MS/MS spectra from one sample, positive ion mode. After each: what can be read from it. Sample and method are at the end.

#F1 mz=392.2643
57.070 (11, C4H9+), 71.085 (13, C5H11+), 88.112 (11, C5H14N+), 97.065 (3), 149.023 (100, C8H5O3+), 150.026 (45), 167.034 (11, C8H7O4+), 168.038 (6)
ID: Best ion formula, uncertain: C19H38NO7+. Another ion of the same compound would help confirm this. Estimated probability 0.66. The spectrum may be mixed. RT 18.9 min. Collision energy 30.

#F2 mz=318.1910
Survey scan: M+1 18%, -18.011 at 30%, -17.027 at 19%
87.998 (66), 97.064 (76, C6H9O+), 99.044 (100, C5H7O2+), 178.083 (61), 267.301 (58)
ID: Best ion formula, uncertain: C15H28NO6+. A better scan would help confirm this. Estimated probability 0.85. RT 18.9 min. Collision energy 30.

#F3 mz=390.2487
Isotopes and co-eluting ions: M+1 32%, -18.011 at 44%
57.070 (9, C4H9+), 65.045 (4), 71.086 (11, C5H11+), 73.093 (5), 74.096 (7, C4H12N+), 88.112 (15, C5H14N+), 102.128 (5, C6H16N+), 149.023 (100, C8H5O3+), 167.035 (10), 169.086 (5, C9H13O3+), 327.365 (4)
ID: Best ion formula, uncertain: C19H36NO7+. Another ion of the same compound would help confirm this. Estimated probability 0.63. RT 18.9 min. Collision energy 30.

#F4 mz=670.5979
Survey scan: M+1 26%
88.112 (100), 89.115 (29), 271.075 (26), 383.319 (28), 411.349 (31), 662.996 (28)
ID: Best ion formula, uncertain: C40H80NO6+. RT 18.9 min. Collision energy 30.

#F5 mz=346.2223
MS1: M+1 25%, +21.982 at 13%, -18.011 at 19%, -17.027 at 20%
88.112 (100, C5H14N+), 90.892 (70), 102.127 (62, C6H16N+), 184.988 (56)
ID: Best ion formula, uncertain: C17H32NO6+. A better scan would help confirm this. Estimated probability 0.88. RT 18.9 min. Collision energy 30.
Candidates for C17H28O6 [M+NH4]+, with the chance of each: CCCCCCCCCCC(C(=O)O)C1(C(=O)O)CCC(=O)O1 (0.21); none of these (0.79)

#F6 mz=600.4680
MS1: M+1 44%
89.060 (100, C4H9O2+), 133.085 (88, C6H13O3+), 250.251 (38), 404.772 (18)
ID: Tentatively Polidocanol, CCCCCCCCCCCCOCCOCCOCCOCCOCCOCCOCCOCCOCCO or a related isomer (C30H62O10, [M+NH4]+). Likely class: Organooxygen compounds. Estimated probability 0.67. RT 18.9 min. Collision energy 30.
Candidates for C30H62O10 [M+NH4]+, with the chance of each: Polidocanol, CCCCCCCCCCCCOCCOCCOCCOCCOCCOCCOCCOCCOCCO (0.32); CCCCCCOCCOCCOCCOCCOCCOCCOCCOCCOCCOCCCCCC (0.06); CCCCCCCOCCOCCOCCOCCOCCOCCOCCOCCOCCOCCCCC (0.05); none of these (0.57)

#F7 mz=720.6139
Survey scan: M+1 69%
83.085 (59, C6H11+), 88.112 (63), 95.086 (70, C7H11+), 97.101 (51, C7H13+), 109.101 (56, C8H13+), 121.100 (74, C9H13+), 237.768 (53), 316.715 (55), 347.816 (57), 491.416 (88), 519.442 (100)
ID: Best ion formula, uncertain: C44H82NO6+. Estimated probability 0.69. RT 18.9 min. Collision energy 30.

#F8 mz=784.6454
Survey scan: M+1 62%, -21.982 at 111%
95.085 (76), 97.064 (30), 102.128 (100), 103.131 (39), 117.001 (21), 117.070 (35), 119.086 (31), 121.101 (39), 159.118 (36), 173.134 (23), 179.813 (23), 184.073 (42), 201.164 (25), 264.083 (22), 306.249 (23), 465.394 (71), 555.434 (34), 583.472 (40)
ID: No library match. No confident formula. Small ions: 121.101 C9H13+, 117.070 C9H9+, 102.128 C6H16N+, 97.064 C6H9O+, 95.085 C7H11+. RT 18.9 min. Collision energy 30.

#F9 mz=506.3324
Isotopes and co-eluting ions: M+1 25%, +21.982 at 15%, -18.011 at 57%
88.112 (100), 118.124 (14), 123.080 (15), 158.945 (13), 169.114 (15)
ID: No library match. No confident formula. Small ions: 123.080 C8H11O+, 88.112 C5H14N+. RT 18.9 min. Collision energy 30.

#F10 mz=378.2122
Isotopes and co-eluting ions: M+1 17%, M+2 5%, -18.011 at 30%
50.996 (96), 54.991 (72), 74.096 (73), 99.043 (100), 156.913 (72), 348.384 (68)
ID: Composition C17H32NO8+; not identified further. A better scan would help confirm this. Much of the strong signal is not assigned to this ion. RT 18.9 min. Collision energy 30.

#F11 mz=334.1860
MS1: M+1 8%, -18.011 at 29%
97.065 (100, C6H9O+), 101.060 (67, C5H9O2+), 115.075 (52, C6H11O2+), 131.070 (76, C6H11O3+), 261.252 (51)
ID: Best ion formula, uncertain: C15H28NO7+. A better scan would help confirm this. Estimated probability 0.81. RT 18.9 min. Collision energy 30.

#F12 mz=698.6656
79.054 (17, C6H7+), 81.070 (66, C6H9+), 83.085 (36, C6H11+), 91.054 (16, C7H7+), 93.070 (26, C7H9+), 95.085 (100, C7H11+), 97.101 (36, C7H13+), 107.085 (27, C8H11+), 109.101 (89, C8H13+), 111.117 (16, C8H15+), 119.085 (38, C9H11+), 121.101 (43, C9H13+), 123.116 (44, C9H15+), 131.085 (26, C10H11+), 133.101 (36, C10H13+), 135.117 (36, C10H15+), 145.101 (25, C11H13+), 147.117 (32, C11H15+), 149.132 (23, C11H17+), 159.117 (20, C12H15+), 161.132 (33, C12H17+), 173.133 (17, C13H17+), 175.148 (29, C13H19+), 185.133 (16, C14H17+), 187.148 (17, C14H19+), 189.164 (21, C14H21+), 201.163 (23, C15H21+), 250.252 (28, C17H32N+), 267.211 (30, C20H27+), 268.264 (49, C17H34NO+), 285.221 (41, C20H29O+), 286.274 (16, C17H36NO2+), 296.294 (20, C19H38NO+), 303.232 (54, C20H31O2+), 662.643 (24, C43H84NO3+ (2 H2O lost)), 680.653 (87, C43H86NO4+ (H2O lost))
ID: Likely the lipid Cer 43:0;O4 (C43H87NO5, [M+H]+). Estimated probability 0.87. The spectrum may be mixed. RT 18.9 min. Collision energy 30.

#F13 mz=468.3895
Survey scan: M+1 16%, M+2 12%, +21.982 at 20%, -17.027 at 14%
88.112 (39), 89.060 (100), 133.086 (83), 283.174 (44, C12H27O7+)
ID: Best ion formula, uncertain: C24H54NO7+. Estimated probability 0.64. RT 18.9 min. Collision energy 30.

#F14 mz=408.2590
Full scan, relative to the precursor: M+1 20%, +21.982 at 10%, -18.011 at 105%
88.112 (70, C5H14N+), 97.064 (100, C6H9O+), 134.964 (64), 195.123 (71)
ID: Best ion formula, uncertain: C19H38NO8+. A better scan would help confirm this. Estimated probability 0.71. RT 18.9 min. Collision energy 30.

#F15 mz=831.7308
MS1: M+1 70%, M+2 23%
87.028 (4), 127.846 (4), 184.073 (100, C5H15NO4P+), 537.972 (4)
ID: Likely the lipid SM 43:0;O2 (C48H99N2O6P, [M+H]+). Estimated probability 0.72. RT 18.9 min. Collision energy 30.

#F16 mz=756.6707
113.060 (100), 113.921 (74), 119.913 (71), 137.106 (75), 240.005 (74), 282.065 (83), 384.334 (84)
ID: Best ion formula, uncertain: C45H90NO7+. A better scan would help confirm this. Much of the strong signal is not assigned to this ion. The spectrum may be mixed. RT 18.9 min. Collision energy 30.

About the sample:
Organism: Caenorhabditis elegans
MS platform: Thermo Orbitrap ID-X Tribrid
Time: day 1 adult
Medium: NGM plates with OP50, 51 mM NaCl
Method: positive mode lipidomics, C18
Genotype: wild type
Material: whole worms (day 1 adults)
This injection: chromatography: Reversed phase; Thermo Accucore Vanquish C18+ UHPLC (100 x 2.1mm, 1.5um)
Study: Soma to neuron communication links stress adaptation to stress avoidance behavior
